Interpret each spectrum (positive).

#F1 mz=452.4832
228.2320 13 C14H30NO+
256.2614 11
452.4815 100 precursor
Tentative composition C30H62NO+. RT = 705 s.
Candidates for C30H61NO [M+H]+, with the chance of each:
  N-tetradecylhexadecanamide, CCCCCCCCCCCCCCCC(=O)NCCCCCCCCCCCCCC 9%
  N-hexadecyltetradecanamide, CCCCCCCCCCCCCCCCNC(=O)CCCCCCCCCCCCC 6%
  something else 85%

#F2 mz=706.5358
158.9969 6
173.0127 8
299.2661 7
341.1955 10
354.2561 9
357.2234 6
361.2078 8
377.2235 8 C22H34O3P+
549.4879 16 C35H65O4+
551.5024 100 C35H67O4+
552.5057 26
703.5614 12
704.5312 9
706.5333 38
Tentative composition C38H77NO8P+. RT = 578 s

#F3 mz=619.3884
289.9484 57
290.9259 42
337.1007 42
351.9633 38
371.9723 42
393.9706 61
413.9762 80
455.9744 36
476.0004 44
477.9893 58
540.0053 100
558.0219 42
Tentative composition C35H55O9+. A better scan would help confirm this. Some main peaks are unassigned, so the spectrum may be mixed. RT = 484 s

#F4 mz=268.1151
87.0429 5 C4H7O2+
101.0597 14 C5H9O2+
146.0671 5
172.0949 46 C6H15NNaO3+ (loss of C5H4O2)
173.0994 9
186.1121 100 C9H16NO3+ (loss of C2H3NaO2)
187.1113 9
200.1283 6 C10H18NO3+ (loss of CHNaO2)
208.0970 7 C11H14NO3+ (loss of H5NaO2)
223.1313 7
268.1143 53 precursor
Likely formula C11H19NO5 ([M+Na]+, ion C11H19NNaO5+). A better scan would help confirm this. RT = 727 s.
Candidates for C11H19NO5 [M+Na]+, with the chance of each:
  CCC(=O)OCCN(CCOC(C)=O)C(C)=O (in silico) 9%
  2-[formyl(2-propanoyloxyethyl)amino]ethyl propanoate, CCC(=O)OCCN(C=O)CCOC(=O)CC 8%
  something else 83%

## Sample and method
Organism: Cyanobacteria
Mass spectrometer: maXis
Sample: a blank or control run
Title: Cyanobacteria Plate 32 33 34
MassIVE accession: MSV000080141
